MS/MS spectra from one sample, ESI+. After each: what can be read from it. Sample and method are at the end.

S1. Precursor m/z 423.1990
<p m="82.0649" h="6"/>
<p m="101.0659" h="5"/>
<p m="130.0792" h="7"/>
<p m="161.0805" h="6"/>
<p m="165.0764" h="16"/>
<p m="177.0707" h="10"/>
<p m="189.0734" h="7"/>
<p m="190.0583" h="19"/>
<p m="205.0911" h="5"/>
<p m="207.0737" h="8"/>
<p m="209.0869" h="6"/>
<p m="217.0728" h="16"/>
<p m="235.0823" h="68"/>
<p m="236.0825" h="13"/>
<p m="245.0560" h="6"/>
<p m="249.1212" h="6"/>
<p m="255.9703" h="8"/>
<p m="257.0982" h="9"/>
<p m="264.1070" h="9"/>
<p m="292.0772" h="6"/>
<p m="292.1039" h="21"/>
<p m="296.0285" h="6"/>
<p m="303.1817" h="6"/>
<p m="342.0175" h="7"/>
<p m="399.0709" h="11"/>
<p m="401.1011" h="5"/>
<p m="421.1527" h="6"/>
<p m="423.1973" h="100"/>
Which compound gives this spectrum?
By mass alone: 82.0649 C5H8N+. RT = 127 s

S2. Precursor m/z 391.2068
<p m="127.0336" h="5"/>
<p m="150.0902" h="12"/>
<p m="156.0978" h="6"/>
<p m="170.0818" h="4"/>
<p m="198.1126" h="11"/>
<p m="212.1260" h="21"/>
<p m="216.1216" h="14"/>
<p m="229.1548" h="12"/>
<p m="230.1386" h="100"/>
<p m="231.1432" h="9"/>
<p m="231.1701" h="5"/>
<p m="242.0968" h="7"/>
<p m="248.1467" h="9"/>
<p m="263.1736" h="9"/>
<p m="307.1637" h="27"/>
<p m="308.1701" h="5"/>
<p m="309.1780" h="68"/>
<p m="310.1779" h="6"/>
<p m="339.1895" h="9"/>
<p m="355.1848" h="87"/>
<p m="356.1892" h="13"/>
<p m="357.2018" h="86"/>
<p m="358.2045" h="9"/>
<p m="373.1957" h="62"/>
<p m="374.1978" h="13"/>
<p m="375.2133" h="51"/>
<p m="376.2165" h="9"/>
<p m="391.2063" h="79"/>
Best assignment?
Likely formula C17H30N2O8 ([M+H]+, ion C17H31N2O8+). Class: Carboxylic acids and derivatives. Estimated probability 0.80. RT = 130 s.
Annotated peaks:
150.0902 C9H12NO+
170.0818 C8H12NO3+
198.1126 C10H16NO3+
216.1216 C10H18NO4+
229.1548 C11H21N2O3+
230.1386 C11H20NO4+
231.1701 C11H23N2O3+
263.1736 C15H23N2O2+
307.1637 C16H23N2O4+
308.1701 C13H26NO7+
355.1848 C17H27N2O6+
373.1957 C17H29N2O7+
391.2063 precursor

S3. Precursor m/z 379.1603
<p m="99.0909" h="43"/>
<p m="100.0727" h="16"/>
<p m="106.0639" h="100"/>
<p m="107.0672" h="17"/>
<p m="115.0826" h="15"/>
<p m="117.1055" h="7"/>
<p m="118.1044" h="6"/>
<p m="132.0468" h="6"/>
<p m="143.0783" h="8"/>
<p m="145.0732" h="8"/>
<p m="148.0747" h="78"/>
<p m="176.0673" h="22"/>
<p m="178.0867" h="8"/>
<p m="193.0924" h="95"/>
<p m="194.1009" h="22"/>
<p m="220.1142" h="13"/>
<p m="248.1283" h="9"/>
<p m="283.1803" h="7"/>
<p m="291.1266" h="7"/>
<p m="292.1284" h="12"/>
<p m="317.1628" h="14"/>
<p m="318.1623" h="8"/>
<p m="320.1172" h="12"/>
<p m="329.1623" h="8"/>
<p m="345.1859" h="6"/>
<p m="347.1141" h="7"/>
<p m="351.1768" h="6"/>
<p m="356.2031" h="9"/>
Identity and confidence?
Best ion formula, uncertain: C17H23N4O6+. Estimated probability 0.81. RT = 130 s.
Annotated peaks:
99.0909 C5H11N2+
106.0639 C7H8N+
148.0747 C9H10NO+
178.0867 C10H12NO2+
193.0924 C5H13N4O4+
248.1283 C14H18NO3+
292.1284 C14H18N3O4+

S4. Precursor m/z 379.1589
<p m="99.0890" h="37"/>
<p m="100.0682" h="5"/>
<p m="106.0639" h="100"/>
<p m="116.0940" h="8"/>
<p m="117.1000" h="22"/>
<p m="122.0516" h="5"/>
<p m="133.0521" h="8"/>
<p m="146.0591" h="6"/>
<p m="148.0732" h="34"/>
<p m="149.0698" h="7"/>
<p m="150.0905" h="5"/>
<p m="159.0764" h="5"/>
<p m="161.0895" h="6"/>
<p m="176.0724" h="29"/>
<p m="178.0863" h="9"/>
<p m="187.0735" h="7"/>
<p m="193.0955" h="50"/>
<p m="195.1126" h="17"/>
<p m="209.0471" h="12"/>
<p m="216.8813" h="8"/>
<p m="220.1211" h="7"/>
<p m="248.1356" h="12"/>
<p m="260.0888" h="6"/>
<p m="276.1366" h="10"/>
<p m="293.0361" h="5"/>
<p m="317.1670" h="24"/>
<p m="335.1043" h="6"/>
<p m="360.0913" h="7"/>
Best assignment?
Best ion formula, uncertain: C17H23N4O6+. Estimated probability 0.81. RT = 131 s.
Annotated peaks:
106.0639 C7H8N+
146.0591 C9H8NO+
149.0698 C8H9N2O+
150.0905 C9H12NO+
159.0764 C6H11N2O3+
178.0863 C10H12NO2+
193.0955 C10H13N2O2+
195.1126 C10H15N2O2+
260.0888 C9H14N3O6+

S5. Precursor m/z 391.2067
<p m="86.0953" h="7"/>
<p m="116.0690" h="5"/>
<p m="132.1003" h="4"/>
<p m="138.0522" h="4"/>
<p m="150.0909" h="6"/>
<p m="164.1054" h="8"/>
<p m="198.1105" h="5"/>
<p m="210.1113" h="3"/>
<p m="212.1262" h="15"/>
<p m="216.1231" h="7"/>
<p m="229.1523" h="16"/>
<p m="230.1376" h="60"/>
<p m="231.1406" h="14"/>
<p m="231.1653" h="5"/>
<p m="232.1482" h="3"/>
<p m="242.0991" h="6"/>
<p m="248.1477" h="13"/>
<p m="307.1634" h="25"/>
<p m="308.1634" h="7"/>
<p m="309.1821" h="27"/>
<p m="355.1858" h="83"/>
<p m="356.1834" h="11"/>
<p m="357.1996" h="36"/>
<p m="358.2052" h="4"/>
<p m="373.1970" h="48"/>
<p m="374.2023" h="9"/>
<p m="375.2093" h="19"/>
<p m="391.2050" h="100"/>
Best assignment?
Likely formula C17H30N2O8 ([M+H]+, ion C17H31N2O8+). Class: Carboxylic acids and derivatives. Estimated probability 0.80. RT = 131 s.
Annotated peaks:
86.0953 C5H12N+
150.0909 C9H12NO+
210.1113 C11H16NO3+
216.1231 C10H18NO4+
230.1376 C11H20NO4+
248.1477 C11H22NO5+
307.1634 C16H23N2O4+
309.1821 C16H25N2O4+
355.1858 C17H27N2O6+
373.1970 C17H29N2O7+
391.2050 precursor

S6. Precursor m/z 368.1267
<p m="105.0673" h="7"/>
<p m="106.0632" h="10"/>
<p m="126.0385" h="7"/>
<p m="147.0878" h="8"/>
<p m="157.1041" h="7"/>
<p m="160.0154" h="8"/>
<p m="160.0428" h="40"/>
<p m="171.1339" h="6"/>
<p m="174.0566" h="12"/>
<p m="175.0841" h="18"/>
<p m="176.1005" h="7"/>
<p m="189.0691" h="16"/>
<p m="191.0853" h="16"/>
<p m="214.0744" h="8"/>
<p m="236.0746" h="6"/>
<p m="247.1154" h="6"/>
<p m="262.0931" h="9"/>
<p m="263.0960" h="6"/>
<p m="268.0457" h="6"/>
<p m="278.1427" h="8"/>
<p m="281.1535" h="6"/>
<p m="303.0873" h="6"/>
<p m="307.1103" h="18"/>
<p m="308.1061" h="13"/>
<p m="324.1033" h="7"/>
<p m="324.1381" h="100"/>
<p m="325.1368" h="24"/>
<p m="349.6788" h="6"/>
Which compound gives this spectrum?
Likely formula C16H21N3O5S ([M+H]+, ion C16H22N3O5S+). A better scan would help confirm this. Estimated probability 0.84. RT = 131 s.
Annotated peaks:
126.0385 C2H8NO5+
157.1041 C9H17S+
160.0428 C6H10NO2S+
214.0744 C6H16NO5S+
236.0746 C12H14NO2S+
247.1154 C15H19OS+
307.1103 C15H19N2O3S+
308.1061 C14H18N3O3S+
324.1381 C15H22N3O3S+
Possible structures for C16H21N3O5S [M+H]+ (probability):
CC1(C)SC(C(NC(=O)C(N)c2ccccc2)C(=O)O)NC1C(=O)O 0.41
none of these 0.59

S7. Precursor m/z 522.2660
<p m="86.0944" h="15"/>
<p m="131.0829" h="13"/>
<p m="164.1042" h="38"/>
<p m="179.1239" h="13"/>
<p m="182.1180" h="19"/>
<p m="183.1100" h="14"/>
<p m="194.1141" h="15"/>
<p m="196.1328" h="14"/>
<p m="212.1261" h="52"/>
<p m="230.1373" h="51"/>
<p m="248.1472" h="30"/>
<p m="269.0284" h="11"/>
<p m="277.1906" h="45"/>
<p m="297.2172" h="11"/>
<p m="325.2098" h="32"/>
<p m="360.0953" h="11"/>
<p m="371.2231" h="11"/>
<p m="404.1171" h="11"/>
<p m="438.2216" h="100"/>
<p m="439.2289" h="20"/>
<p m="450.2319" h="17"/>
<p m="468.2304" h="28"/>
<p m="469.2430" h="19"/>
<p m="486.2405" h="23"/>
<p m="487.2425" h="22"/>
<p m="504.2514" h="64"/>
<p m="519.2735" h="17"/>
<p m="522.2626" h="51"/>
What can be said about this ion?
Best ion formula, uncertain: C22H40N3O11+. Estimated probability 0.60. RT = 132 s.
Annotated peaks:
182.1180 C10H16NO2+
194.1141 C6H16N3O4+
196.1328 C11H18NO2+
230.1373 C11H20NO4+
248.1472 C11H22NO5+
269.0284 C11H9O8+
277.1906 C16H25N2O2+
297.2172 C16H29N2O3+
325.2098 C17H29N2O4+
438.2216 C21H32N3O7+
439.2289 C18H35N2O10+
450.2319 C20H36NO10+
469.2430 C22H35N3O8+•
486.2405 C22H36N3O9+
504.2514 C22H38N3O10+
522.2626 precursor

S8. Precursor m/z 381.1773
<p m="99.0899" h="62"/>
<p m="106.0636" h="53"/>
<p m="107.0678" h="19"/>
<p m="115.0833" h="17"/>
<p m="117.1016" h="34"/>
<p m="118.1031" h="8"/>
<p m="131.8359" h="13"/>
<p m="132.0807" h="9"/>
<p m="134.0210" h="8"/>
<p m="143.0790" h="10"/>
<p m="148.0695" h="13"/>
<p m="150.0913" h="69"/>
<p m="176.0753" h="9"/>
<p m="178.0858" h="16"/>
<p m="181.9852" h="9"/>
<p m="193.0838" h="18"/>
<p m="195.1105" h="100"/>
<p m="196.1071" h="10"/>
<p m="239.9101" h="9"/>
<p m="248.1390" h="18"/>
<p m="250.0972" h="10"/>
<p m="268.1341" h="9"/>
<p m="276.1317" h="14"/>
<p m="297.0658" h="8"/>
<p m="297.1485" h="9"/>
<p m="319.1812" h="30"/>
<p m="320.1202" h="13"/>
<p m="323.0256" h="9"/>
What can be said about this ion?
Likely formula C17H24N4O6 ([M+H]+, ion C17H25N4O6+). A better scan would help confirm this. Estimated probability 0.71. RT = 133 s.
Annotated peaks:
117.1016 C5H13N2O+
132.0807 C9H10N+
150.0913 C9H12NO+
178.0858 C10H12NO2+
193.0838 C9H11N3O2+•
196.1071 C9H14N3O2+
248.1390 C13H18N3O2+
250.0972 C15H12N3O+

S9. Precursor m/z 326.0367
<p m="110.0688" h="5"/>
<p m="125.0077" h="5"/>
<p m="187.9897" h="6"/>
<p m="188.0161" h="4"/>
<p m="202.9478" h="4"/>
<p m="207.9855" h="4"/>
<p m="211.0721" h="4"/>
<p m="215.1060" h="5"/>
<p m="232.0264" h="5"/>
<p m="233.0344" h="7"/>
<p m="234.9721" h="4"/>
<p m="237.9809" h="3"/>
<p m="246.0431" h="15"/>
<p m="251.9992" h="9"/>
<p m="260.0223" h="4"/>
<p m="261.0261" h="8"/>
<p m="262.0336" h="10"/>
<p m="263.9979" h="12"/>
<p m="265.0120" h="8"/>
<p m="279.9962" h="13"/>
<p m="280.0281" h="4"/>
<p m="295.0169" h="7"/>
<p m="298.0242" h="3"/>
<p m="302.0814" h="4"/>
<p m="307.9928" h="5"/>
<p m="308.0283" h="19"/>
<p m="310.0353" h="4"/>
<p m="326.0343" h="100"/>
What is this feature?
Mass differences fit C3H9NO2 to 234.9721. RT = 137 s

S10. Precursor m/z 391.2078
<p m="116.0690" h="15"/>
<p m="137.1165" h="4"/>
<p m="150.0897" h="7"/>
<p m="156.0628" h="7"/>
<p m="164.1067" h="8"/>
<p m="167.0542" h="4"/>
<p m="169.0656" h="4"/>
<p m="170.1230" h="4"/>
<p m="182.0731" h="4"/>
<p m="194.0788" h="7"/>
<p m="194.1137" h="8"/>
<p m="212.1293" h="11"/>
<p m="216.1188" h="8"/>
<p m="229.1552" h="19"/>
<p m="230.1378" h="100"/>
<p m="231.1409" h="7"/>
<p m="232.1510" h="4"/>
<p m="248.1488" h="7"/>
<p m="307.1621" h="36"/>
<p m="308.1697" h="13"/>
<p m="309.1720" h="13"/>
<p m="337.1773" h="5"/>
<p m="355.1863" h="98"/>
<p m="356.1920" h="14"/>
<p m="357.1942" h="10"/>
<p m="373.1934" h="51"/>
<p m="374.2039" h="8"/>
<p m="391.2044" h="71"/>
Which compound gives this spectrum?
Likely formula C17H30N2O8 ([M+H]+, ion C17H31N2O8+). Class: Carboxylic acids and derivatives. Estimated probability 0.90. RT = 137 s.
Annotated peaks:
164.1067 C10H14NO+
212.1293 C14H16N2+•
229.1552 C11H21N2O3+
230.1378 C11H20NO4+
248.1488 C11H22NO5+
308.1697 C13H26NO7+
355.1863 C17H27N2O6+
391.2044 precursor
Possible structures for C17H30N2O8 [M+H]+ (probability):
CC(C)CC(NCC(=O)C(O)C(O)C(O)CO)C(=O)N1CCCC1C(=O)O (in silico) 0.17
CCC(C)C(NCC(=O)C(O)C(O)C(O)CO)C(=O)N1CCCC1C(=O)O (in silico) 0.03
none of these 0.80

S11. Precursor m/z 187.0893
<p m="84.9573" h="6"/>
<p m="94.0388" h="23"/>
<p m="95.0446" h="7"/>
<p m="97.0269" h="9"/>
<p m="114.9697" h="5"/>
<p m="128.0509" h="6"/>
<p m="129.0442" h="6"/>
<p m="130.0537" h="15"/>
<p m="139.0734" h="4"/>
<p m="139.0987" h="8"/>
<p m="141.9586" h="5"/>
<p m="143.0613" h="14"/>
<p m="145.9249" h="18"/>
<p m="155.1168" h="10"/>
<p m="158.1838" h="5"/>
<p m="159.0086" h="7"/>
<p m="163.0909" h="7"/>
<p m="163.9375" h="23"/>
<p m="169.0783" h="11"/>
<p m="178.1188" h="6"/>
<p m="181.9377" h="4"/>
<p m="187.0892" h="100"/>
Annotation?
Mass differences fit H2O to 169.0783. RT = 138 s

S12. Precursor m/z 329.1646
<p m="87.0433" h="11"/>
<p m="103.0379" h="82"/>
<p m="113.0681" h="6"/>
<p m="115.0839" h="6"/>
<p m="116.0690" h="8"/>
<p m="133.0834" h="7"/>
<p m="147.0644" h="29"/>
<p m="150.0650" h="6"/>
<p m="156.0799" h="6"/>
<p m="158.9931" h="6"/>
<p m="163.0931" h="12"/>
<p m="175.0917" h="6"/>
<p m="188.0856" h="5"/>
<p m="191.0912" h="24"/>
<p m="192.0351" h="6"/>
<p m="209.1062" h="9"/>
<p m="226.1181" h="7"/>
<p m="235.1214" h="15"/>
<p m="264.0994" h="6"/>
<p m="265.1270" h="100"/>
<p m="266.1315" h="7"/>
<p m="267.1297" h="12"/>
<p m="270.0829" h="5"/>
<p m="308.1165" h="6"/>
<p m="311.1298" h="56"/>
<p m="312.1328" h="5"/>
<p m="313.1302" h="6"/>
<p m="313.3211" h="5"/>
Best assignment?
By mass alone: 156.0799 C11H10N+, 103.0379 C4H7O3+, 87.0433 C4H7O2+. RT = 144 s

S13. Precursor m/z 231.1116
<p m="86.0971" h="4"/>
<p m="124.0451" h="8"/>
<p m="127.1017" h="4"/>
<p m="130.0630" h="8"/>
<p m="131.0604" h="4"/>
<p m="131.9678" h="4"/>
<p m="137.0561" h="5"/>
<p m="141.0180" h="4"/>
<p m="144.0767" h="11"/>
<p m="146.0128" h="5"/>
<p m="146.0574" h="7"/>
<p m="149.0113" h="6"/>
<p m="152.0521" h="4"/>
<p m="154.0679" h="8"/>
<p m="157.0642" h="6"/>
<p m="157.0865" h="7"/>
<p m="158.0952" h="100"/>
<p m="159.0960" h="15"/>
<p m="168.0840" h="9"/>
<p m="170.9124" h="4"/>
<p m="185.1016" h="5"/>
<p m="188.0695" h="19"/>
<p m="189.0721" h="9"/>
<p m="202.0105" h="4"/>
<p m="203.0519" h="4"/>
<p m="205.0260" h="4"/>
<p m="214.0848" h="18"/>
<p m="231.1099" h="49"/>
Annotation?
Likely Tetrahydroharman-3-carboxylic acid, CC1NC(C(=O)O)Cc2c1[nH]c1ccccc21 (C13H14N2O2, [M+H]+). Class: Harmala alkaloids. A better scan would help confirm this. Estimated probability 0.73. RT = 145 s.
Annotated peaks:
157.0642 C11H9O+
158.0952 C11H12N+
188.0695 C11H10NO2+
214.0848 C13H12NO2+
231.1099 precursor
Possible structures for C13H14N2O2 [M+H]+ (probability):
Tetrahydroharman-3-carboxylic acid, CC1NC(C(=O)O)Cc2c1[nH]c1ccccc21 0.73
none of these 0.27

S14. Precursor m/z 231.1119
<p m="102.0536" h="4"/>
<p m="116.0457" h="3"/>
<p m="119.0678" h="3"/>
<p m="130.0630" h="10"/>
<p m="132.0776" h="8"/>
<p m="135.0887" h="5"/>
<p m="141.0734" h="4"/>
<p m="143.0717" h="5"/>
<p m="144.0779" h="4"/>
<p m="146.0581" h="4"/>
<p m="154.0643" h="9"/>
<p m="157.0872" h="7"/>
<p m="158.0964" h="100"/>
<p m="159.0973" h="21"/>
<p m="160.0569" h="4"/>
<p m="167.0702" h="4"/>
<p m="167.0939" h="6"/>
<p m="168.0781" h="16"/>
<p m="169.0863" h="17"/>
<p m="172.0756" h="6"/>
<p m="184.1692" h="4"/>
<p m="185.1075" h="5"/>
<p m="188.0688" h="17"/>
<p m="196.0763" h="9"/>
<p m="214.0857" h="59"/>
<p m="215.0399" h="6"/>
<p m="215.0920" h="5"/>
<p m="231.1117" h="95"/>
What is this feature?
Likely Tetrahydroharman-3-carboxylic acid, CC1NC(C(=O)O)Cc2c1[nH]c1ccccc21 (C13H14N2O2, [M+H]+). Class: Harmala alkaloids. A better scan would help confirm this. Estimated probability 0.80. RT = 146 s.
Annotated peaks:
154.0643 C11H8N+
158.0964 C11H12N+
172.0756 C11H10NO+
185.1075 C12H13N2+
196.0763 C13H10NO+
214.0857 C13H12NO2+
231.1117 precursor
Possible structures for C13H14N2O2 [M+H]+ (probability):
Tetrahydroharman-3-carboxylic acid, CC1NC(C(=O)O)Cc2c1[nH]c1ccccc21 0.80
none of these 0.20

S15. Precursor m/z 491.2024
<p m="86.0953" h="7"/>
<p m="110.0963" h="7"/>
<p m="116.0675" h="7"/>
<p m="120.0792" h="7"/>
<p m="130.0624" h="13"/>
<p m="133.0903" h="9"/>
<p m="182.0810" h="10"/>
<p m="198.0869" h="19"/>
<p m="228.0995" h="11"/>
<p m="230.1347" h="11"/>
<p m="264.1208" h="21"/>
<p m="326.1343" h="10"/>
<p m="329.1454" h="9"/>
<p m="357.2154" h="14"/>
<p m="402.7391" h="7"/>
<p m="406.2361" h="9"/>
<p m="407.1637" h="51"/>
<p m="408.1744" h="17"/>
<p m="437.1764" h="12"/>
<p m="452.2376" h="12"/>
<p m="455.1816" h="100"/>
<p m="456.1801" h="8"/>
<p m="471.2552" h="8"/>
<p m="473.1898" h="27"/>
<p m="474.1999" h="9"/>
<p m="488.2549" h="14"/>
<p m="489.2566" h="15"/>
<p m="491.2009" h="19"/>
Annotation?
Tentative formulas, best first: C24H30F2N4O3P+ (87% of fragment height). Mass differences fit H2O to 473.1898, 2 H2O to 455.1816. By mass alone: 110.0963 C7H12N+, 86.0953 C5H12N+. RT = 147 s

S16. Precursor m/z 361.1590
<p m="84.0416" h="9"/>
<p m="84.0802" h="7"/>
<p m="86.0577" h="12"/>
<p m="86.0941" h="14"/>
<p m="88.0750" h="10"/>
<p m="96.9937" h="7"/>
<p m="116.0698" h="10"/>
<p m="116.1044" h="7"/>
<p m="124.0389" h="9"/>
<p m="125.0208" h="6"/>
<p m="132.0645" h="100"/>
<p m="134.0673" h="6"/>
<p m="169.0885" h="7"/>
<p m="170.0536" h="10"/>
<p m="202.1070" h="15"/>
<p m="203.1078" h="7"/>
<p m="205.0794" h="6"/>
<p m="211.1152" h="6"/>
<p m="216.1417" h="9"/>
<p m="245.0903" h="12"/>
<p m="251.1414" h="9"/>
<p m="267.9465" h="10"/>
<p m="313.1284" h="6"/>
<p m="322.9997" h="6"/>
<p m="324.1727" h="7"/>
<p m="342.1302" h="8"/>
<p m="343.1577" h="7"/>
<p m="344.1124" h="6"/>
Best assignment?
By mass alone: 132.0645 C5H10NO3+, 116.0698 C5H10NO2+, 88.0750 C4H10NO+, 84.0802 C5H10N+. RT = 149 s

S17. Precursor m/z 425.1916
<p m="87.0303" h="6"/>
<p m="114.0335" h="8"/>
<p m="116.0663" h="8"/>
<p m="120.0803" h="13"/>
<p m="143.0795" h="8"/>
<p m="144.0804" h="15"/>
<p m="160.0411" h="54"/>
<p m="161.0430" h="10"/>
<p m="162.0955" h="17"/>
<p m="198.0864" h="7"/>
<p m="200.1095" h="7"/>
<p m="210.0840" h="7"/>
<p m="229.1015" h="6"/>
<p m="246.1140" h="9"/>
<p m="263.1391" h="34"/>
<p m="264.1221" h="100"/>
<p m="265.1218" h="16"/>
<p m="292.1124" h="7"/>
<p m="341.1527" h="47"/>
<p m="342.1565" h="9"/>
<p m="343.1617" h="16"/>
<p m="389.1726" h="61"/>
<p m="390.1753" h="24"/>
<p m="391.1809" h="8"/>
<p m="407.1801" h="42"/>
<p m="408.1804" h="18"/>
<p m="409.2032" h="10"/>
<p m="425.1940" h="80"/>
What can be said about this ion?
Likely formula C20H28N2O8 ([M+H]+, ion C20H29N2O8+). Class: Carboxylic acids and derivatives. A better scan would help confirm this. Estimated probability 0.90. RT = 149 s.
Annotated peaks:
120.0803 C8H10N+
144.0804 C10H10N+
263.1391 C14H19N2O3+
264.1221 C14H18NO4+
265.1218 C18H17O2+
343.1617 C16H25NO7+•
407.1801 C20H27N2O7+
425.1940 precursor
Possible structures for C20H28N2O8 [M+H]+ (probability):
O=C(CNC(Cc1ccccc1)C(=O)N1CCCC1C(=O)O)C(O)C(O)C(O)CO (in silico) 0.10
O=C(O)C1CCCN1C(=O)C(Cc1ccccc1)NCC1(O)OC(CO)C(O)C1O (in silico) 0.04
none of these 0.86

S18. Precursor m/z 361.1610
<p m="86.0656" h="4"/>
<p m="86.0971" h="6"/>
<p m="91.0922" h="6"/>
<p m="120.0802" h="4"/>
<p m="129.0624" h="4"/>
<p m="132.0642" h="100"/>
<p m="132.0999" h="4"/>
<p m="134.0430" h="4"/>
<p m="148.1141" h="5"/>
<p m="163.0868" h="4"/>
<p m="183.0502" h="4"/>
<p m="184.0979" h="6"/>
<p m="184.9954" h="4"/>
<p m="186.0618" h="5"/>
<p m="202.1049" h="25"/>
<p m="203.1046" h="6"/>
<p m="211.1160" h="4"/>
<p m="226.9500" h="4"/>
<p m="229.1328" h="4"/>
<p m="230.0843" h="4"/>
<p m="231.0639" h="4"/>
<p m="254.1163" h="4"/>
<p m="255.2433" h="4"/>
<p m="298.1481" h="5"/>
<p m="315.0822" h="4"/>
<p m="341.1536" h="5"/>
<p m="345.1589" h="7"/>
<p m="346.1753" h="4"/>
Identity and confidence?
By mass alone: 132.0642 C5H10NO3+, 86.0971 C5H12N+. RT = 149 s

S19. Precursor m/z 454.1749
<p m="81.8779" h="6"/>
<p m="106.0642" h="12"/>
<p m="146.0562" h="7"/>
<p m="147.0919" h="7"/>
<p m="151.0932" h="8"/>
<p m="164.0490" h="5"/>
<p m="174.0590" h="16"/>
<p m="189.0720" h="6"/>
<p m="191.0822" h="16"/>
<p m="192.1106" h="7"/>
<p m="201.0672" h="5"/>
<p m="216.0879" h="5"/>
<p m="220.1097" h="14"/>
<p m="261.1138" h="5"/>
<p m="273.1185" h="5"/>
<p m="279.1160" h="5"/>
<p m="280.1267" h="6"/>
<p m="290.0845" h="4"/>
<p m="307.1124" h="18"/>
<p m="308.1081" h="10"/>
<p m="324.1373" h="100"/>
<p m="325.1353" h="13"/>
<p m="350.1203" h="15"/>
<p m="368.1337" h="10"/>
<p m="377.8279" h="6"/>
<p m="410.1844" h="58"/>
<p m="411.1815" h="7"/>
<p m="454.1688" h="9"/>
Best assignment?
Likely formula C19H27N5O6S ([M+H]+, ion C19H28N5O6S+). Estimated probability 0.77. RT = 151 s.
Annotated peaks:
106.0642 C7H8N+
146.0562 C4H8N3O3+
147.0919 C9H11N2+
174.0590 C7H12NO2S+
189.0720 C12H13S+
191.0822 C10H11N2O2+
216.0879 C10H10N5O+
220.1097 C8H18N3O2S+
273.1185 C10H17N4O5+
279.1160 C14H19N2O2S+
290.0845 C15H16NO3S+
324.1373 C15H22N3O3S+
350.1203 C15H18N4O6+•
368.1337 C18H18N5O4+
410.1844 C18H28N5O4S+

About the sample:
Sample origin: Homo sapiens
Mass spectrometer: maXis
Study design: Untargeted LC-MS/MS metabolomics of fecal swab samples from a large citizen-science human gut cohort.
Clinical group: unhealthy (not otherwise specified)
Extract: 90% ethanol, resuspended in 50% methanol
Material: feces
Project: AmericanGut3K dataset
